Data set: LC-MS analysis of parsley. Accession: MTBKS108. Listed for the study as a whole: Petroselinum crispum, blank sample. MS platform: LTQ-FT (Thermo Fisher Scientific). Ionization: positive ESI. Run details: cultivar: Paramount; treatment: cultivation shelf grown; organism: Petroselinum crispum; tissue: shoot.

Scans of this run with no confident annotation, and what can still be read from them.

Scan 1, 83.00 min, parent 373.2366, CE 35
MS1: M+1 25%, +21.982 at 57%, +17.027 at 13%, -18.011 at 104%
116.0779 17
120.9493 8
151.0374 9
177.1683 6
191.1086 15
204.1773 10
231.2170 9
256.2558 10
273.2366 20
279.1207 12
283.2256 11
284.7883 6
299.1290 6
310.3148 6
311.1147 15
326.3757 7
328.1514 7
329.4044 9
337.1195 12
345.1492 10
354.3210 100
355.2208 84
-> Tentative composition C23H33O4+. Some main peaks are unassigned, so the spectrum may be mixed.

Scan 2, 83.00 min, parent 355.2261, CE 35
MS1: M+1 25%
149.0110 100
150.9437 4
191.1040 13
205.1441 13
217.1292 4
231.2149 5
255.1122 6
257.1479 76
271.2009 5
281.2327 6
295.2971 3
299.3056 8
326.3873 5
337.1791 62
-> Tentative composition C23H31O3+. A better scan would help confirm this. Some main peaks are unassigned, so the spectrum may be mixed.

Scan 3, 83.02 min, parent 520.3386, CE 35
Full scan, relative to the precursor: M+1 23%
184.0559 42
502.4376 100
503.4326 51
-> Tentative composition C26H51NO7P+. A better scan would help confirm this. Some main peaks are unassigned, so the spectrum may be mixed.

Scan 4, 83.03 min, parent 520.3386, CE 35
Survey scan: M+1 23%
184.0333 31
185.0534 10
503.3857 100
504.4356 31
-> Tentative composition C26H51NO7P+. A better scan would help confirm this. Some main peaks are unassigned, so the spectrum may be mixed.

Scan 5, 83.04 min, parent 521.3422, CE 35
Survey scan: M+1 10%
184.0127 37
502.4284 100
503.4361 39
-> Tentative composition C26H51NO7P+. The selected precursor is its M+1 isotope peak.

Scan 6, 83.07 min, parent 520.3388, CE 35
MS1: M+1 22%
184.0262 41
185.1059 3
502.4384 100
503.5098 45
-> Tentative composition C26H51NO7P+. A better scan would help confirm this. Some main peaks are unassigned, so the spectrum may be mixed.

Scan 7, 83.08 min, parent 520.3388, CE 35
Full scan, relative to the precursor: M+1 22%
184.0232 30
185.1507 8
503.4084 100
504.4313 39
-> Tentative composition C26H51NO7P+. A better scan would help confirm this. Some main peaks are unassigned, so the spectrum may be mixed.

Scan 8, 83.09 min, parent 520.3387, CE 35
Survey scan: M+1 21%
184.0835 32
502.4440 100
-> Tentative composition C26H51NO7P+. A better scan would help confirm this. Some main peaks are unassigned, so the spectrum may be mixed.

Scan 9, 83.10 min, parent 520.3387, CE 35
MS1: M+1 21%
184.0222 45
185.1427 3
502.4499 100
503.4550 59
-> Tentative composition C26H51NO7P+. A better scan would help confirm this. Some main peaks are unassigned, so the spectrum may be mixed.

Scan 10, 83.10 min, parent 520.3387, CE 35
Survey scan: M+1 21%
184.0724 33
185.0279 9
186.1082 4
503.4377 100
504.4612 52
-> Tentative composition C26H51NO7P+. Some main peaks are unassigned, so the spectrum may be mixed.

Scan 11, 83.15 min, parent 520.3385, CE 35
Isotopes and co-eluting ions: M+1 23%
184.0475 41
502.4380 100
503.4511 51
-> Tentative composition C26H51NO7P+. A better scan would help confirm this. Some main peaks are unassigned, so the spectrum may be mixed.

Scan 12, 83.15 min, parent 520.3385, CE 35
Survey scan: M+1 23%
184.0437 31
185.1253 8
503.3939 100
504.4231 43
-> Tentative composition C26H51NO7P+. A better scan would help confirm this. Some main peaks are unassigned, so the spectrum may be mixed.

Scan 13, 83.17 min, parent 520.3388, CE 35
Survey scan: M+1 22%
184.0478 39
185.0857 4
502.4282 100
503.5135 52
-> Tentative composition C26H51NO7P+. A better scan would help confirm this. Some main peaks are unassigned, so the spectrum may be mixed.

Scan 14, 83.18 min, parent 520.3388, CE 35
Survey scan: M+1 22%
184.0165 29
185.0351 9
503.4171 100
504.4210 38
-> Tentative composition C26H51NO7P+. A better scan would help confirm this. Some main peaks are unassigned, so the spectrum may be mixed.

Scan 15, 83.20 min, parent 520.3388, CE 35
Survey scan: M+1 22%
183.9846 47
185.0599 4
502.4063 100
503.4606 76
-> Tentative composition C26H51NO7P+. A better scan would help confirm this. Some main peaks are unassigned, so the spectrum may be mixed.
